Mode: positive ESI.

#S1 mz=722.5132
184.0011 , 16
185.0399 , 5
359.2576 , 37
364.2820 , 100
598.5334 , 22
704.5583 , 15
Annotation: Best ion formula, uncertain: C41H73NO7P+. RT 1148 s.

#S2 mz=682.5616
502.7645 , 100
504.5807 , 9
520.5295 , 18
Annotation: Likely inorganic or metal-containing ion. RT 1150 s.

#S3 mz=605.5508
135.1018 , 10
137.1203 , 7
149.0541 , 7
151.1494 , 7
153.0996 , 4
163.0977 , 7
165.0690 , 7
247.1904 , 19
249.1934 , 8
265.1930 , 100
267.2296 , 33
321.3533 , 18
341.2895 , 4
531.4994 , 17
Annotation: Best ion formula, uncertain: C39H73O4+. A better scan would help confirm this. RT 1154 s.

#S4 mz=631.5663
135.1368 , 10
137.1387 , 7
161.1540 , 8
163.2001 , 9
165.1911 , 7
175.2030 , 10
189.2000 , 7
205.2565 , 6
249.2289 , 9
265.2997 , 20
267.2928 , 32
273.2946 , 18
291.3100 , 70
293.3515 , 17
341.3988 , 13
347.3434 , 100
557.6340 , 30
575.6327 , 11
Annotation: Best ion formula, uncertain: C41H75O4+. A better scan would help confirm this. Some main peaks are unassigned, so the spectrum may be mixed. RT 1155 s.

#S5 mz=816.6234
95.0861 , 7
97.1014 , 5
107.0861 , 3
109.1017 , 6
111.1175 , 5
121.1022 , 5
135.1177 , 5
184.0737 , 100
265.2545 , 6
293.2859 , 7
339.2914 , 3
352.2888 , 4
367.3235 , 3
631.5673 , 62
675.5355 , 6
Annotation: Low-mass fragments fit 109.1017 C8H13+, 95.0861 C7H11+. RT 1157 s.

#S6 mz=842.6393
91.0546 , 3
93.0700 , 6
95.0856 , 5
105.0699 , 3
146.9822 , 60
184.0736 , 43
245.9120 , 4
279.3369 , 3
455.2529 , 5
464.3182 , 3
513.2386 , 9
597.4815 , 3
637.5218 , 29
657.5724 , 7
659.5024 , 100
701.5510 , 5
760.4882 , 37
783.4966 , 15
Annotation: Low-mass fragments fit 95.0856 C7H11+, 93.0700 C7H9+. RT 1163 s.

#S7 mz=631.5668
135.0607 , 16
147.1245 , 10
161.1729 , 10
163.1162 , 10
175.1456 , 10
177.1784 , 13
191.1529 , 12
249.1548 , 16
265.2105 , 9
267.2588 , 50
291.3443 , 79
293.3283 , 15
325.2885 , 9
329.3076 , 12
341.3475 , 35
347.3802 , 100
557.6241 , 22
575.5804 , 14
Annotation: The ion is C41H75O4+. A better scan would help confirm this. Some main peaks are unassigned, so the spectrum may be mixed. RT 1165 s.

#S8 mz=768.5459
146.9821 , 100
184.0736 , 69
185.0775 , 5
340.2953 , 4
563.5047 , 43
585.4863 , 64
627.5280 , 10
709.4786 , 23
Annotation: The ion is C43H77NO8P+. The selected precursor is its M+2 isotope peak. RT 1168 s.

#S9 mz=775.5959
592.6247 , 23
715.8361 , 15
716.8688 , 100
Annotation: Best ion formula, uncertain: C42H84N2O8P+. A better scan would help confirm this. Some main peaks are unassigned, so the spectrum may be mixed. RT 1174 s.

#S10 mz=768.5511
146.9821 , 100 = C2H5NaO4P+
184.0738 , 17
563.5047 , 41 = C36H67O4+
585.4866 , 50 = C36H66NaO4+ loss of C5H14NO4P
709.4792 , 14 = C38H71NaO8P+ loss of C3H9N
768.5528 , 5 = C41H80NNaO8P+ precursor
Annotation: C41H80NNaO8P+; most likely C41H80NO8P as [M+Na]+. No structure assigned. Class: Glycerophospholipids. RT 1177 s.

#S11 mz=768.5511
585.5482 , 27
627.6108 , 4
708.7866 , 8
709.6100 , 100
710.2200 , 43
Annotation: Best ion formula, uncertain: C41H80NNaO8P+. A better scan would help confirm this. Some main peaks are unassigned, so the spectrum may be mixed. RT 1177 s.

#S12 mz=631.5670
95.0857 , 62 = C7H11+
97.0650 , 12 = C6H9O+
97.1014 , 22 = C7H13+
107.0858 , 10 = C8H11+
109.1014 , 41 = C8H13+
111.1171 , 12 = C8H15+
121.1015 , 14 = C9H13+
123.1171 , 21 = C9H15+
133.1015 , 8 = C10H13+
135.1172 , 8 = C10H15+
137.1328 , 8 = C10H17+
147.1172 , 7 = C11H15+
161.1329 , 12 = C12H17+
267.2691 , 11 = C18H35O+
273.2584 , 10 = C20H33+
341.3058 , 100 = C21H41O3+
395.3166 , 12 = C24H43O4+
631.5679 , 79 = C41H75O4+ precursor
Annotation: C41H75O4+; most likely C41H76O5 as [M+H-H2O]+. No structure assigned. Class: Glycerolipids. RT 1179 s.

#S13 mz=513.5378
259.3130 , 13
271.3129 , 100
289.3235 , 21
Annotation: Likely inorganic or metal-containing ion. A better scan would help confirm this. RT 1188 s.

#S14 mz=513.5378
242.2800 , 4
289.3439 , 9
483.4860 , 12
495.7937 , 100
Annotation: Likely inorganic or metal-containing ion. A better scan would help confirm this. RT 1189 s.

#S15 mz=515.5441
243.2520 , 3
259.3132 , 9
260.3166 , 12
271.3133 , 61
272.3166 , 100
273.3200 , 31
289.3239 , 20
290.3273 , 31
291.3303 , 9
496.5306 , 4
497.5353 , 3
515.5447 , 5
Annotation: Likely inorganic or metal-containing ion. A better scan would help confirm this. RT 1194 s.

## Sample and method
Sample origin: Homo sapiens
Mass spectrometer: LTQ Orbitrap Velos
Sample metadata: material: cells; treatment: viral protein NSP1 plasmid; strain: HEK293T; time: 48 h
Dataset: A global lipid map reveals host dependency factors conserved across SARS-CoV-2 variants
